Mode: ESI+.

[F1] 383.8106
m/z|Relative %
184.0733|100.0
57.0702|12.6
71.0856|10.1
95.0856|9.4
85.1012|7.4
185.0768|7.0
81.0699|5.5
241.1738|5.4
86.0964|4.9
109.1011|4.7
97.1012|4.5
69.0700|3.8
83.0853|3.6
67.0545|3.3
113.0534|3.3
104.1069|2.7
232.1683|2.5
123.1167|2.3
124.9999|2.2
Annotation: Fragments with one fitting formula: 95.0856 C7H11+, 85.1012 C6H13+, 81.0699 C6H9+, 71.0856 C5H11+, 57.0702 C4H9+. RT 14.0 min.

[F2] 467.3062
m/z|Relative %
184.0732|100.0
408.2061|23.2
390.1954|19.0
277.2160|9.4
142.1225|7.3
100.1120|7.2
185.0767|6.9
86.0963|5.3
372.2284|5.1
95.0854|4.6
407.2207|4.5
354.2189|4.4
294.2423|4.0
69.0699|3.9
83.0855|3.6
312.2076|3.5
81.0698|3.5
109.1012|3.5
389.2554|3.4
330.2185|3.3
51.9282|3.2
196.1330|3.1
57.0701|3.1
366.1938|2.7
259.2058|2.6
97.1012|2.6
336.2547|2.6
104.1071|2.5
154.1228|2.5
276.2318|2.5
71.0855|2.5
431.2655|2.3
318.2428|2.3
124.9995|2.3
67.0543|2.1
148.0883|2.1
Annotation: Fragments with one fitting formula: 142.1225 C8H16NO+, 100.1120 C6H14N+, 86.0963 C5H12N+. RT 14.0 min.

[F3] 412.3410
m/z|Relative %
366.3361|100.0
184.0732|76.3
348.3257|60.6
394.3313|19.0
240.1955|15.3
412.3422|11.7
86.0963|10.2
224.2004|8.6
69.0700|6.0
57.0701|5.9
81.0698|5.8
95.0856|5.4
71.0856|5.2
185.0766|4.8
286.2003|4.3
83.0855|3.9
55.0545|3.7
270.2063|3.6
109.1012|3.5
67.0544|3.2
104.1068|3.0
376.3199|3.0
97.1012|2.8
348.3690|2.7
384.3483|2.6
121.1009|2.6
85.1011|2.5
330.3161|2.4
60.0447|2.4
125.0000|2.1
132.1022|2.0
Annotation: Neutral losses: H2O to 394.3313, CH2O2 to 366.3361, CH2O2 + H2O to 348.3257. Fragments with one fitting formula: 95.0856 C7H11+, 86.0963 C5H12N+, 81.0698 C6H9+, 71.0856 C5H11+, 69.0700 C5H9+, 57.0701 C4H9+. RT 14.0 min.

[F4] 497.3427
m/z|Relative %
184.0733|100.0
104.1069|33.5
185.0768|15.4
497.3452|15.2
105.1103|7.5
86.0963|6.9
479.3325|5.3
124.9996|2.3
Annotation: Composition C24H51NO7P+; not identified further. The selected precursor is its M+1 isotope peak. (p = 0.98). RT 14.0 min.

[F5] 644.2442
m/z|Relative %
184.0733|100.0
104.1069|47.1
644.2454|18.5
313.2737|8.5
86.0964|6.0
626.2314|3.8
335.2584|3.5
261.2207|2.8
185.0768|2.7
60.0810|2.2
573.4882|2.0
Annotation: Fragments with one fitting formula: 104.1069 C5H14NO+, 86.0964 C5H12N+. Possible markers: 104.1069 (choline). Candidate ion formulas, none certain: C31H38N3O12+ (88% of fragment height). RT 14.0 min.

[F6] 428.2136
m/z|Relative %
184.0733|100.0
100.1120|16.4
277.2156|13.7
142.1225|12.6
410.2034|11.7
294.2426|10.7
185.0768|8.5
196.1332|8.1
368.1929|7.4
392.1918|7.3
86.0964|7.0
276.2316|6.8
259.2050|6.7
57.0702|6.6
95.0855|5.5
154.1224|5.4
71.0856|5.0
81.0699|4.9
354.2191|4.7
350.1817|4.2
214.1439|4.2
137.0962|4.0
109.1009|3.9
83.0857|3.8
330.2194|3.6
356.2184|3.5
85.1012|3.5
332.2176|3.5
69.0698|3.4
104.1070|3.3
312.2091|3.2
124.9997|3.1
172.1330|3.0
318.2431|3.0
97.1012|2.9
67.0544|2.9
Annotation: Neutral losses: H2O to 410.2034. Fragments with one fitting formula: 154.1224 C9H16NO+, 142.1225 C8H16NO+, 100.1120 C6H14N+, 95.0855 C7H11+, 86.0964 C5H12N+, 57.0702 C4H9+. RT 14.0 min.

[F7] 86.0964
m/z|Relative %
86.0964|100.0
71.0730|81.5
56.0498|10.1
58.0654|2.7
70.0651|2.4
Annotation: Composition C5H12N+; not identified further. This scan alone may not settle the call. (p = 0.98). RT 14.0 min.
Peak assignments: m/z 56.0498 C3H6N+ | m/z 86.0964 C5H12N+ precursor

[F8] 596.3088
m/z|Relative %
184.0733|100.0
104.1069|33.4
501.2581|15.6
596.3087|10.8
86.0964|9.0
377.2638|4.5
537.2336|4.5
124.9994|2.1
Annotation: Best ion formula, uncertain: C26H53ClNNaO8P+. Another ion of the same compound would help confirm this. (p = 0.88). RT 14.0 min.
Peak assignments: m/z 86.0964 C5H12N+ | m/z 104.1069 C5H14NO+ | m/z 537.2336 C23H44ClNaO8P+ | m/z 596.3087 C26H53ClNNaO8P+ precursor

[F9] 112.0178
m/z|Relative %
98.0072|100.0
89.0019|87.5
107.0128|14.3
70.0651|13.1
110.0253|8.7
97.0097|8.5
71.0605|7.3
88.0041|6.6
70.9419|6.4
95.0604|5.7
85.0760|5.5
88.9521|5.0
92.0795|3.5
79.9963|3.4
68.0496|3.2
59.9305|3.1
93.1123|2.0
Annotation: Unknown. RT 14.0 min.

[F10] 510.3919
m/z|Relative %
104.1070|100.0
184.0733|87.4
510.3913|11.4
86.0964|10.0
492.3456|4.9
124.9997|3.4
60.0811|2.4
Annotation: Likely the lipid LPC O-18:0 (C26H56NO6P, [M+H]+). (p = 0.76). RT 14.1 min.
Peak assignments: m/z 86.0964 C5H12N+ | m/z 104.1070 C5H14NO+ | m/z 184.0733 C5H15NO4P+ | m/z 510.3913 C26H57NO6P+ precursor

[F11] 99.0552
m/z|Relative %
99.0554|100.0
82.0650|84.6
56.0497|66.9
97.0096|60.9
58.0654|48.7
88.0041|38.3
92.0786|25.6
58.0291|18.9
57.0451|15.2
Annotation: Ion C4H7N2O+, likely [M+H]+ of C4H6N2O; structure open. RT 14.1 min.

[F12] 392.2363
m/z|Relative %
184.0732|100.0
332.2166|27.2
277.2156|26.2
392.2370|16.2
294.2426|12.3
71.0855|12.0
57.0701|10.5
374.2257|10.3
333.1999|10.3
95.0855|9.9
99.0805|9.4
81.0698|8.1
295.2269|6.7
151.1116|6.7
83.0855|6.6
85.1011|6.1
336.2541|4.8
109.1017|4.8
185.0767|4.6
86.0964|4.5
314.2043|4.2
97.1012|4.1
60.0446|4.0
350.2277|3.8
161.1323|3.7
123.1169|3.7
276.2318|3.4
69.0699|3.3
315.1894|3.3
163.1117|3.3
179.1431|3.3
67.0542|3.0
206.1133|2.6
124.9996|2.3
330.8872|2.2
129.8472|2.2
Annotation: Neutral losses: H2O to 374.2257, C2H4O2 to 332.2166. Fragments with one fitting formula: 151.1116 C10H15O+, 99.0805 C6H11O+, 95.0855 C7H11+, 85.1011 C6H13+, 83.0855 C6H11+, 81.0698 C6H9+, 71.0855 C5H11+, 57.0701 C4H9+. RT 14.1 min.

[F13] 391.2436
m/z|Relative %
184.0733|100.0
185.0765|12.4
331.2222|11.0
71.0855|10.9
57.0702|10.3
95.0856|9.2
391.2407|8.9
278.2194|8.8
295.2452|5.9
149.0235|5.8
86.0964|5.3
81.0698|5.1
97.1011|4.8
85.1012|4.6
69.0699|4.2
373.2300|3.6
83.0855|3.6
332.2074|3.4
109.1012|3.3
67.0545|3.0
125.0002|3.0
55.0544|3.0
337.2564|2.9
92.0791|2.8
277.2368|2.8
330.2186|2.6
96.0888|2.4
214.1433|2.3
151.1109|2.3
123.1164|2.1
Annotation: Neutral losses: C2H4O2 to 331.2222. Fragments with one fitting formula: 95.0856 C7H11+, 86.0964 C5H12N+, 81.0698 C6H9+, 71.0855 C5H11+, 57.0702 C4H9+. RT 14.1 min.

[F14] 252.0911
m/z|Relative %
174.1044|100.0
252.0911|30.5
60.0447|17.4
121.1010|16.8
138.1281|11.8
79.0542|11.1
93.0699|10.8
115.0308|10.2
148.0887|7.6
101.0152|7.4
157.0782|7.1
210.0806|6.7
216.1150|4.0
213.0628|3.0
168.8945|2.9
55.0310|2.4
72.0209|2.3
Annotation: Fragments with one fitting formula: 121.1010 C9H13+, 93.0699 C7H9+, 79.0542 C6H7+, 60.0447 C2H6NO+. RT 14.1 min.

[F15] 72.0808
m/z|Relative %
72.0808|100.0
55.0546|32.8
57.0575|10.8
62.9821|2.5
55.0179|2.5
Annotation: Composition C4H10N+; not identified further. (p = 1.00). RT 14.1 min.
Peak assignments: m/z 55.0546 C4H7+ | m/z 72.0808 C4H10N+ precursor

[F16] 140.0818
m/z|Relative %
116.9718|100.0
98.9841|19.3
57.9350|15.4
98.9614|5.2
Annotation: Ion C6H10N3O+, likely [M+H]+ of C6H9N3O; structure open. Some main peaks are unassigned, so the spectrum may be mixed. RT 14.2 min.

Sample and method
Source: Homo sapiens
Material: serum
Method: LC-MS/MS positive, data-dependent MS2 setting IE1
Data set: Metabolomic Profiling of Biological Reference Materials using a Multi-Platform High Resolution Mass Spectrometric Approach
